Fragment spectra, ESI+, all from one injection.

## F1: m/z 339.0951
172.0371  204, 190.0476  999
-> Best ion formula, uncertain: C13H20KN2O6+. This ion alone may not settle the call. tR 4.8 min.
Fragment ions: m/z 172.0371 C5H11KNO3+ loss of C8H9NO3; m/z 190.0476 C5H13KNO4+ loss of C8H7NO2

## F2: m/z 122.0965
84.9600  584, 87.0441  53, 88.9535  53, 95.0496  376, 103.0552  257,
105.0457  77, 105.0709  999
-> Ion formula C8H12N+; adduct and structure open. A better scan would help confirm this. Much of the strong signal is not assigned to this ion. tR 4.8 min.

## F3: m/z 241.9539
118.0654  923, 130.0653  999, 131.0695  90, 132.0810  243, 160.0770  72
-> No confident match or formula. tR 5.1 min.

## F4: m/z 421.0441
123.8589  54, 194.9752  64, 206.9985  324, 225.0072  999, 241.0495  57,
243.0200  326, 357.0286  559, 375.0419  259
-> Ranked ion formulas (unconfirmed): C18H18N2O4PS2+ (score 0.14, explains 82%). Precursor loses CH2O2 + H2O to 357.0286. tR 4.4 min.

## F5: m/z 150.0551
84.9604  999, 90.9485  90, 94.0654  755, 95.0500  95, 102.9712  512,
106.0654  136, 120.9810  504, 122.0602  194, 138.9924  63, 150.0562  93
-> Ion formula C8H8NO2+; adduct and structure open. Much of the strong signal is not assigned to this ion. tR 4.9 min.

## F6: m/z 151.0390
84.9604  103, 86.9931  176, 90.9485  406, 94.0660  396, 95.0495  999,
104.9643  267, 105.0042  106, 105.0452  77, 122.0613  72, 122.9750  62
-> Best ion formula, uncertain: C8H7O3+. Much of the strong signal is not assigned to this ion. tR 4.4 min.

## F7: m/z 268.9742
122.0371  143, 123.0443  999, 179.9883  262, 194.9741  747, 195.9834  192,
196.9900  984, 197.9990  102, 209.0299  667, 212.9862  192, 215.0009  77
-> Precursor loses C2H2O3 to 194.9741. tR 4.4 min.

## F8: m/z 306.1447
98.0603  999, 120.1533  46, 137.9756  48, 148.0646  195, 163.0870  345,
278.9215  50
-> Best ion formula, uncertain: C15H20N3O4+. tR 4.5 min.
Fragment ions: m/z 98.0603 C5H8NO+; m/z 163.0870 C9H11N2O+ loss of C6H9NO3

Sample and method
Acquired on: Thermo Fusion
Sample: run type: standard; material: metabolite standards
Title: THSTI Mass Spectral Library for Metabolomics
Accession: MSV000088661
